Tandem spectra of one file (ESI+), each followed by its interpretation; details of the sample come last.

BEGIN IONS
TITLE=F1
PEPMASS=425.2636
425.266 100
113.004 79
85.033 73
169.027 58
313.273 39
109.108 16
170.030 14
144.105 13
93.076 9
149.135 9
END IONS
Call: Ion formula probably C20H42O7P+. A better scan would help confirm this. Observed at 7.7 min.

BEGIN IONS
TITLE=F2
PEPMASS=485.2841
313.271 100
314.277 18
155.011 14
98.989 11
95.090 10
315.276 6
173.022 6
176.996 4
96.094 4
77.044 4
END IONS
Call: The ion is C22H46O9P+. A better scan would help confirm this. Observed at 6.9 min.

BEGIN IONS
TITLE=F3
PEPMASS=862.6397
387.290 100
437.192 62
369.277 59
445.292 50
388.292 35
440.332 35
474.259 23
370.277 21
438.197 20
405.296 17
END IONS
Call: Ion formula probably C50H88NO10+. This ion alone may not settle the call. Observed at 6.1 min.

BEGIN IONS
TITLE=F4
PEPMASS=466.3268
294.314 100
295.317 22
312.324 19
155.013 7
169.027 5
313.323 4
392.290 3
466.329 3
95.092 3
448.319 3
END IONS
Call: The ion is C23H49NO6P+. A better scan would help confirm this. Observed at 7.3 min.

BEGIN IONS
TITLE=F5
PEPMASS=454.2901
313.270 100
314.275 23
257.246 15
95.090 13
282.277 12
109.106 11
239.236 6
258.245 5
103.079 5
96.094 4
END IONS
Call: The ion is C21H45NO7P+. A better scan would help confirm this. Observed at 6.4 min.

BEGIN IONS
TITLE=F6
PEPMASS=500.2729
184.074 100
457.230 57
195.006 37
439.216 29
337.266 20
186.075 15
185.078 14
95.089 14
311.251 13
159.117 12 C12H15+
END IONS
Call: Ion formula probably C23H44NNaO7P+. Class: Glycerophospholipids. Observed at 6.4 min.

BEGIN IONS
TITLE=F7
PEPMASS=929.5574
476.272 100
496.334 35
477.277 24
518.321 22 C24H50NNaO7P+
433.227 19
478.286 14
184.073 12
497.333 10
454.293 9
459.248 9
END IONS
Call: Ion formula probably C42H88N2NaO14P2+. Observed at 6.6 min.

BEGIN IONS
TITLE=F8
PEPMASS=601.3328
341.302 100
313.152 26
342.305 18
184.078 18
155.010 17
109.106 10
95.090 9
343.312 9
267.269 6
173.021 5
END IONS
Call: Ion formula probably C27H54O12P+. A better scan would help confirm this. Observed at 7.5 min.

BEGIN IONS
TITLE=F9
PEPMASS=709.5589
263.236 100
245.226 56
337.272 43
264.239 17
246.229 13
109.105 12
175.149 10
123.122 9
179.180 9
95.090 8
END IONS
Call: Ion formula probably C42H77O8+. A better scan would help confirm this. Observed at 7.9 min.

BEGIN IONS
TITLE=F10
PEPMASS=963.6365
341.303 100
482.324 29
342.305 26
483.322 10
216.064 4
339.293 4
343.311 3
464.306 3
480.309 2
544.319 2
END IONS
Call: Ion formula probably C46H97N2O14P2+. Observed at 7.0 min.

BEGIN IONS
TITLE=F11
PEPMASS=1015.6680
518.320 100
496.340 81 C24H51NO7P+
520.336 73
184.075 65 C5H15NO4P+
1015.671 37 C50H101N2O14P2+ precursor
519.320 23
521.342 21
497.340 17
1013.661 15
459.246 15
END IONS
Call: A weak lead: LPC 17:1, C25H50NO7P, [2M+H]+. This ion alone may not settle the call. Observed at 6.5 min.

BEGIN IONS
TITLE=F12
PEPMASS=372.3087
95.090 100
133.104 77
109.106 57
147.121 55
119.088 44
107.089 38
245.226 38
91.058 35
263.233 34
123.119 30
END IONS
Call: The ion is C21H42NO4+. A better scan would help confirm this. Some main peaks are unassigned, so the spectrum may be mixed. Observed at 7.8 min.

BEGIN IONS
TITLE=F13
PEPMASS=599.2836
313.154 100 C18H21N2O3+
184.075 26 C12H10NO+
314.157 26
341.302 19
337.252 9 C24H33O+
463.263 8
462.266 7 C29H36NO4+ loss of C5H3N3O2
126.024 6
227.146 6
176.091 5
END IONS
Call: Ion formula probably C34H39N4O6+. Observed at 7.3 min.
Structure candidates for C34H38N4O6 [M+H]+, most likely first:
- C=CC1=C(C)C(=O)NC1=Cc1[nH]c(C(C)c2[nH]c(C=C3NC(=O)C(C)=C3C=C)c(C)c2CCC(=O)O)c(CCC(=O)O)c1C (0.10)
- COc1cc(-c2ccc(N(C)CCN(C)c3ccc(-c4cc(OC)c(C(C)=O)c(OC)c4)nc3)cn2)cc(OC)c1C(C)=O (0.05)
- C=CC1=C(C)C(=O)NC1=CC1=NC(C(C)c2[nH]c(C=C3NC(=O)C(C)=C3C=C)c(C)c2CCC(=O)O)C(CCC(=O)O)=C1C (0.04)
- none of these (0.81)

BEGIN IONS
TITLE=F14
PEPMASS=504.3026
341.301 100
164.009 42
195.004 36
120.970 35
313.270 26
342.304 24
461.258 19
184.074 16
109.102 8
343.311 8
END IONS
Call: The ion is C23H48NNaO7P+. Observed at 7.0 min.

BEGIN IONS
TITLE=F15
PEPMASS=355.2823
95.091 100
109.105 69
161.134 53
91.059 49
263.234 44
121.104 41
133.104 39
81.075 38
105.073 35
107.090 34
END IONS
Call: The ion is C21H39O4+. A better scan would help confirm this. Some main peaks are unassigned, so the spectrum may be mixed. Observed at 7.7 min.

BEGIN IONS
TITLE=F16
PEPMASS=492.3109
136.077 100 C8H10NO+
140.070 57
165.057 45 C12H7N+•
182.081 38 C9H12NO3+
123.047 28
320.327 24
119.050 24 C8H7O+
184.078 19
145.102 19 C11H13+
131.085 18 C10H11+
END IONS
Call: Ion formula probably C31H42NO4+. A better scan would help confirm this. Observed at 7.5 min.

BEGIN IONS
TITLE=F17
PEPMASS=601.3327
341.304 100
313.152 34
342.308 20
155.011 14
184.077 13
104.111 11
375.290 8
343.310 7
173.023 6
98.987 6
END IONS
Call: Ion formula probably C27H54O12P+. Observed at 7.5 min.

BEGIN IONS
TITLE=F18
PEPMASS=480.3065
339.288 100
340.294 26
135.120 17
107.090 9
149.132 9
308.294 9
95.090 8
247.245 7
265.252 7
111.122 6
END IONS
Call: The ion is C23H47NO7P+. A better scan would help confirm this. Observed at 6.6 min.

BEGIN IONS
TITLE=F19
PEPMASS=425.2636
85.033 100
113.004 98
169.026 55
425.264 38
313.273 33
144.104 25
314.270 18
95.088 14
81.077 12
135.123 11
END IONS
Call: Ion formula probably C20H42O7P+. A better scan would help confirm this. Some main peaks are unassigned, so the spectrum may be mixed. Observed at 7.7 min.

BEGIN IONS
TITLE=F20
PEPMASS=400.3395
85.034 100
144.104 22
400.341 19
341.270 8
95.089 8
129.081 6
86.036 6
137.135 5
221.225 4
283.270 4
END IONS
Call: The ion is C23H46NO4+. A better scan would help confirm this. Some main peaks are unassigned, so the spectrum may be mixed. Observed at 7.4 min.

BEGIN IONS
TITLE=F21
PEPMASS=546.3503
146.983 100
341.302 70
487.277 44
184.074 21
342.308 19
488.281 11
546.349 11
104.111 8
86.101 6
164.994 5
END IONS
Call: The ion is C26H54NNaO7P+. A better scan would help confirm this. Observed at 7.1 min.

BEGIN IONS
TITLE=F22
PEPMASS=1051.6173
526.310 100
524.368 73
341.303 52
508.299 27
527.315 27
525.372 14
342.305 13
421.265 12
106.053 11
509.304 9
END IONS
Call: Ion formula probably C48H97N2O18P2+. Some main peaks are unassigned, so the spectrum may be mixed. Observed at 7.4 min.

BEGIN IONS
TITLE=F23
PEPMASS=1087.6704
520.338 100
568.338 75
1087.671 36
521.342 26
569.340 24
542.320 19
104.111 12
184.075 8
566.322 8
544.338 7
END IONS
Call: Ion formula probably C56H101N2O14P2+. A better scan would help confirm this. Some main peaks are unassigned, so the spectrum may be mixed. Observed at 6.4 min.

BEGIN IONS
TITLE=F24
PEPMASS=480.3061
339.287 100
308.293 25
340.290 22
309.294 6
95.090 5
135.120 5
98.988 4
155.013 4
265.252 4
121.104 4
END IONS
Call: The ion is C23H47NO7P+. A better scan would help confirm this. Observed at 6.7 min.

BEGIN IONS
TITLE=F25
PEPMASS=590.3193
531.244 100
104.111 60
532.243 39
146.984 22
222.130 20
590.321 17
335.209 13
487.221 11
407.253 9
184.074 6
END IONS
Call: The ion is C30H50NNaO7P+. A better scan would help confirm this. Observed at 6.4 min.

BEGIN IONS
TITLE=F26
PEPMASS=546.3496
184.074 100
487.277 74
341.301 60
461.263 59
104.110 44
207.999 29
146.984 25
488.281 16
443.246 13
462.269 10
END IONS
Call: The ion is C26H54NNaO7P+. A better scan would help confirm this. Observed at 7.4 min.

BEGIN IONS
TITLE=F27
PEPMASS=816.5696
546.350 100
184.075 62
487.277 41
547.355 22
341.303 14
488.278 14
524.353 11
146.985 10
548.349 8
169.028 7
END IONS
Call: Ion formula probably C44H83NO10P+. A better scan would help confirm this. Observed at 7.1 min.

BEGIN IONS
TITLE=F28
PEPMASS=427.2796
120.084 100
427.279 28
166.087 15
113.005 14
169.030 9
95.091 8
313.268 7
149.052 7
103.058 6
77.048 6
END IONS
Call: The ion is C25H40NaO4+. This ion alone may not settle the call. Some main peaks are unassigned, so the spectrum may be mixed. Observed at 7.9 min.

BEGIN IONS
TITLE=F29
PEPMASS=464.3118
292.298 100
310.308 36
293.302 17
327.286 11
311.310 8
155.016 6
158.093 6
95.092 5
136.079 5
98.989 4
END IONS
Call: The ion is C23H47NO6P+. A better scan would help confirm this. Observed at 6.8 min.

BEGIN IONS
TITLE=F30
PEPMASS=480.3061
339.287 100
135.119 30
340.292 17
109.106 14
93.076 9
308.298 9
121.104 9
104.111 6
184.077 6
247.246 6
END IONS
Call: The ion is C23H47NO7P+. Observed at 6.6 min.

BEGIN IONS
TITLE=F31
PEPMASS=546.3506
146.984 100 C4H4O4P+
341.306 62 C21H41O3+
184.075 59
487.283 34
104.111 16
488.282 13
342.309 13
546.350 11 C26H54NNaO7P+ precursor
164.995 10
485.265 9
END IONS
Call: Likely formula C26H54NO7P ([M+Na]+, ion C26H54NNaO7P+). A better scan would help confirm this. Observed at 7.1 min.

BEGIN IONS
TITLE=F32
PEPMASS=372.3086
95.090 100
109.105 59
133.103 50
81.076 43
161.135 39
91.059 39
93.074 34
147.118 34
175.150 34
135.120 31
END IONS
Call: The ion is C21H42NO4+. A better scan would help confirm this. Some main peaks are unassigned, so the spectrum may be mixed. Observed at 7.8 min.

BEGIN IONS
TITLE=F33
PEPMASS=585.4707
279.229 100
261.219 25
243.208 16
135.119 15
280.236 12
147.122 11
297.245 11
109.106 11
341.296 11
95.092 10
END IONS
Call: Ion formula probably C34H65O7+. A better scan would help confirm this. Observed at 7.6 min.

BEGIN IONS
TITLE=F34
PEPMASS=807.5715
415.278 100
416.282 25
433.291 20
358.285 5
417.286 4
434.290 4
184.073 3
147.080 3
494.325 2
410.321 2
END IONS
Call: The ion is C48H80NaO8+. A better scan would help confirm this. Observed at 6.2 min.

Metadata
Organism: Mus musculus
Mass spectrometer: maXis 4G
Study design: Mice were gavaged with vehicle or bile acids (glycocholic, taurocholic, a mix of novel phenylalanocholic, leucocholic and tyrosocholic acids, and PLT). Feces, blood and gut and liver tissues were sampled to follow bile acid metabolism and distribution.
Material: ileum
Treatment: glycocholic acid gavage
Extract: methanol-water (7:3)
Dataset: Bile acids gavage experiment
MassIVE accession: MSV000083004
